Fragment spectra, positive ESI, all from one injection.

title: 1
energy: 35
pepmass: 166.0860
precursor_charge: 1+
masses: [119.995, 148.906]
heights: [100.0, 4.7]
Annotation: Tentative composition C9H12NO2+. A better scan would help confirm this. Some main peaks are unassigned, so the spectrum may be mixed. The spectrum may be mixed. RT = 29.2 min

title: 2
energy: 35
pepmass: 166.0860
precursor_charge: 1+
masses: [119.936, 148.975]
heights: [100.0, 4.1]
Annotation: Ion formula C9H12NO2+; adduct and structure open. A better scan would help confirm this. Some main peaks are unassigned, so the spectrum may be mixed. RT = 29.6 min

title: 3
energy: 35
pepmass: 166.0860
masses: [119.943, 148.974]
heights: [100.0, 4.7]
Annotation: Tentative composition C9H12NO2+. A better scan would help confirm this. Some main peaks are unassigned, so the spectrum may be mixed. RT = 28.8 min

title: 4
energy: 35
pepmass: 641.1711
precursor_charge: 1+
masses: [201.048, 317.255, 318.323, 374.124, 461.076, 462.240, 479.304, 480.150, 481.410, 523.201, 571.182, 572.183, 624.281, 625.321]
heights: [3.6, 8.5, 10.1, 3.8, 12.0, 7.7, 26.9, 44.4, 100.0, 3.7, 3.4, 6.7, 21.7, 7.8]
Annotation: Ion formula C28H33O17+; adduct and structure open. A better scan would help confirm this. Some main peaks are unassigned, so the spectrum may be mixed. RT = 37.5 min

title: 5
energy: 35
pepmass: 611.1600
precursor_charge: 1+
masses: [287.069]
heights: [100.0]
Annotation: Ion formula C27H31O16+; adduct and structure open. A better scan would help confirm this. RT = 32.8 min.
Peak formulas, by exact mass: 287.069 C19H11O3+
Candidates, with the chance of each: Cyanidin-3-O-sophoroside, [O-]c1cc(-c2[o+]c3cc(O)cc(O)c3cc2OC2OC(CO)C(O)C(O)C2OC2OC(CO)C(O)C(O)C2O)ccc1O as [M+H]+: 0.07; Luteolin-7,3'-di-O-glucoside, O=c1cc(-c2ccc(O)c(OC3OC(CO)C(O)C(O)C3O)c2)oc2cc(OC3OC(CO)C(O)C(O)C3O)cc(O)c12 as [M+H]+: 0.04; Cyanidin 3-gentiobioside, OCC1OC(OCC2OC(Oc3cc4c(O)cc(O)cc4[o+]c3-c3ccc(O)c(O)c3)C(O)C(O)C2O)C(O)C(O)C1O as [M]+: 0.03; Cyanidin 3,3'-diglucoside, OCC1OC(Oc2cc(-c3[o+]c4cc(O)cc(O)c4cc3OC3OC(CO)C(O)C(O)C3O)ccc2O)C(O)C(O)C1O as [M]+: 0.03; none of these: 0.83

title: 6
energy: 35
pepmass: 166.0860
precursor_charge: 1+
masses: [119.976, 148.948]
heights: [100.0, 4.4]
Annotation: Tentative composition C9H12NO2+. A better scan would help confirm this. Some main peaks are unassigned, so the spectrum may be mixed. RT = 29.2 min

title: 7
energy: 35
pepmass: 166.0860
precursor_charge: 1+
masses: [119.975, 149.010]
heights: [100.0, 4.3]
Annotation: Tentative composition C9H12NO2+. Some main peaks are unassigned, so the spectrum may be mixed. RT = 29.2 min

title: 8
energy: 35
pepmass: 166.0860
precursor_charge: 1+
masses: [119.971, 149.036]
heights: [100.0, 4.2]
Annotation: Ion formula C9H12NO2+; adduct and structure open. A better scan would help confirm this. Some main peaks are unassigned, so the spectrum may be mixed. RT = 29.6 min

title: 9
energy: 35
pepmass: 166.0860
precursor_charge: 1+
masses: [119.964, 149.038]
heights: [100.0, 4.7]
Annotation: Tentative composition C9H12NO2+. A better scan would help confirm this. Some main peaks are unassigned, so the spectrum may be mixed. The spectrum may be mixed. RT = 28.8 min

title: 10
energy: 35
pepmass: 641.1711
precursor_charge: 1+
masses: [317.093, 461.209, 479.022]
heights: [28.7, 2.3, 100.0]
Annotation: Tentative composition C28H33O17+. A better scan would help confirm this. Some main peaks are unassigned, so the spectrum may be mixed. RT = 36.5 min

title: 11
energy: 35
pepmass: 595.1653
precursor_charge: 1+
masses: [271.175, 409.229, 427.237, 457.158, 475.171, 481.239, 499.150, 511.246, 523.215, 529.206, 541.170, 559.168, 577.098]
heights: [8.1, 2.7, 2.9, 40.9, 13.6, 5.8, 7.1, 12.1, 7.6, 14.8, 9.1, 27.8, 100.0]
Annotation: Tentative composition C27H31O15+. This ion alone may not settle the call. Some main peaks are unassigned, so the spectrum may be mixed. RT = 34.4 min

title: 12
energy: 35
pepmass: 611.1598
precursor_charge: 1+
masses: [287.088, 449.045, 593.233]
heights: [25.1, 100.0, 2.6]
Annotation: Tentative composition C27H31O16+. A better scan would help confirm this. Some main peaks are unassigned, so the spectrum may be mixed. RT = 35.9 min

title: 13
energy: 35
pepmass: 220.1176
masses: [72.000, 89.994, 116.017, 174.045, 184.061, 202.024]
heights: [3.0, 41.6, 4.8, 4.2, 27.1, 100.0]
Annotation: Tentative composition C9H18NO5+. A better scan would help confirm this. Some main peaks are unassigned, so the spectrum may be mixed. RT = 30.6 min

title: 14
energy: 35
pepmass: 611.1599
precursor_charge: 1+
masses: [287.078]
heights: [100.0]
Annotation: Ion formula C27H31O16+; adduct and structure open. A better scan would help confirm this. RT = 32.8 min

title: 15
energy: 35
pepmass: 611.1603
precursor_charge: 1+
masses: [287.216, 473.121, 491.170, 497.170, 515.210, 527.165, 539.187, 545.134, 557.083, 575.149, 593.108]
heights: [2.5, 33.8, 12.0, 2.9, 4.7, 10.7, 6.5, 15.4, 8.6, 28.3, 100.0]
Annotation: Tentative composition C27H31O16+. A better scan would help confirm this. Some main peaks are unassigned, so the spectrum may be mixed. RT = 35.5 min

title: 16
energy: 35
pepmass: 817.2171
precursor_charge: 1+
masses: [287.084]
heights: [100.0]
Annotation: Tentative composition C38H41O20+. A better scan would help confirm this. RT = 36.7 min

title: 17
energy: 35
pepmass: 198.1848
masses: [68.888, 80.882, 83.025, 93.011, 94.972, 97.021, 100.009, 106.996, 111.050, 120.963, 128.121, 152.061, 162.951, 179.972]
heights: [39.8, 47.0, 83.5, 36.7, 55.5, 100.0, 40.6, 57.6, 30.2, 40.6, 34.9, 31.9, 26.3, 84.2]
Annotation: Tentative composition C12H24NO+. Some main peaks are unassigned, so the spectrum may be mixed. RT = 23.9 min

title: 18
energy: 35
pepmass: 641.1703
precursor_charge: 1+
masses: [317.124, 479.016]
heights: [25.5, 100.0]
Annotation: Tentative composition C28H33O17+. A better scan would help confirm this. Some main peaks are unassigned, so the spectrum may be mixed. RT = 37.0 min

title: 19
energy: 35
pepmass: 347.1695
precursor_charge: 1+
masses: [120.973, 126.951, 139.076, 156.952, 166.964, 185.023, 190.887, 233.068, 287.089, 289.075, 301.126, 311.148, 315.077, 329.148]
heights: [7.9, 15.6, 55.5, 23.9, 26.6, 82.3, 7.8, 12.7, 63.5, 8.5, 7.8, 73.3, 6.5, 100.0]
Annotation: Neutral losses: 2 H2O to 311.148. RT = 32.6 min

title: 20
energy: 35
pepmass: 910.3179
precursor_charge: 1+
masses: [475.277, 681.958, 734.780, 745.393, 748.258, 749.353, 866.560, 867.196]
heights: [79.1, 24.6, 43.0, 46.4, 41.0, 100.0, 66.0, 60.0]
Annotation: Ion formula C38H56NO24+; adduct and structure open. This ion alone may not settle the call. Some main peaks are unassigned, so the spectrum may be mixed. RT = 34.7 min

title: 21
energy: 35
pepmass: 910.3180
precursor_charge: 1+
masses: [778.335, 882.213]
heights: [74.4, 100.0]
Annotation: Tentative composition C38H56NO24+. This ion alone may not settle the call. Some main peaks are unassigned, so the spectrum may be mixed. RT = 34.6 min

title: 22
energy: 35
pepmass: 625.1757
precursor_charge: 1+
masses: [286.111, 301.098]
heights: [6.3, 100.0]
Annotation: Tentative composition C28H33O16+. A better scan would help confirm this. Some main peaks are unassigned, so the spectrum may be mixed. RT = 34.7 min

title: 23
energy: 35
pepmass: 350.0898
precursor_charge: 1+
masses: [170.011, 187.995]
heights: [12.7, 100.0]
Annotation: Tentative composition C13H20NO8S+. A better scan would help confirm this. RT = 27.9 min.
Peak formulas, by exact mass: 187.995 C6H4O7+•

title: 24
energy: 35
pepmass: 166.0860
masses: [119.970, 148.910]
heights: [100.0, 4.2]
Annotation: Tentative composition C9H12NO2+. Some main peaks are unassigned, so the spectrum may be mixed. The spectrum may be mixed. RT = 28.8 min

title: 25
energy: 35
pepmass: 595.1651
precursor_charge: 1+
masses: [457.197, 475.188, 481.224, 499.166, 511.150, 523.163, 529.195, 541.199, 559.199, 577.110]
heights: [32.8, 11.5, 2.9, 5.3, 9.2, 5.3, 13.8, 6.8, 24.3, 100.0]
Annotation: Tentative composition C27H31O15+. A better scan would help confirm this. Some main peaks are unassigned, so the spectrum may be mixed. RT = 37.2 min

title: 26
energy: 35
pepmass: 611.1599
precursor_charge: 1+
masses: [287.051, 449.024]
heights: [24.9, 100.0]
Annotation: Ion formula C27H31O16+; adduct and structure open. A better scan would help confirm this. RT = 36.5 min

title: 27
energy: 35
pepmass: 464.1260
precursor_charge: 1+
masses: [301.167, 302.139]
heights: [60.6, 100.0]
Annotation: Tentative composition C22H23O11+. What was isolated is the M+1 isotope of that ion. RT = 36.4 min

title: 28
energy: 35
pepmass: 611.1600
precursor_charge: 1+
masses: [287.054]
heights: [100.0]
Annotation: Ion formula C27H31O16+; adduct and structure open. A better scan would help confirm this. RT = 32.8 min.
Peak formulas, by exact mass: 287.054 C15H11O6+
Candidates, with the chance of each: Cyanidin-3-O-sophoroside, [O-]c1cc(-c2[o+]c3cc(O)cc(O)c3cc2OC2OC(CO)C(O)C(O)C2OC2OC(CO)C(O)C(O)C2O)ccc1O as [M+H]+: 0.07; Luteolin-7,3'-di-O-glucoside, O=c1cc(-c2ccc(O)c(OC3OC(CO)C(O)C(O)C3O)c2)oc2cc(OC3OC(CO)C(O)C(O)C3O)cc(O)c12 as [M+H]+: 0.04; Cyanidin 3-gentiobioside, OCC1OC(OCC2OC(Oc3cc4c(O)cc(O)cc4[o+]c3-c3ccc(O)c(O)c3)C(O)C(O)C2O)C(O)C(O)C1O as [M]+: 0.03; Cyanidin 3,3'-diglucoside, OCC1OC(Oc2cc(-c3[o+]c4cc(O)cc(O)c4cc3OC3OC(CO)C(O)C(O)C3O)ccc2O)C(O)C(O)C1O as [M]+: 0.03; none of these: 0.83

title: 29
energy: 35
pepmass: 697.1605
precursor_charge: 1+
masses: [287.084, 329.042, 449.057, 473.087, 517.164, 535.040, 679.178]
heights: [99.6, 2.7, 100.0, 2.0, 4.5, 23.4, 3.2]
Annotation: Ion formula C30H33O19+; adduct and structure open. A better scan would help confirm this. RT = 37.5 min

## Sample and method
Listed for the study as a whole: Petroselinum crispum, blank sample
MS platform: LTQ-FT (Thermo Fisher Scientific)
This injection: treatment: greenhouse grown, 34S labeled; tissue: shoot; cultivar: Paramount; organism: Petroselinum crispum
Data set: LC-MS analysis of parsley
Accession: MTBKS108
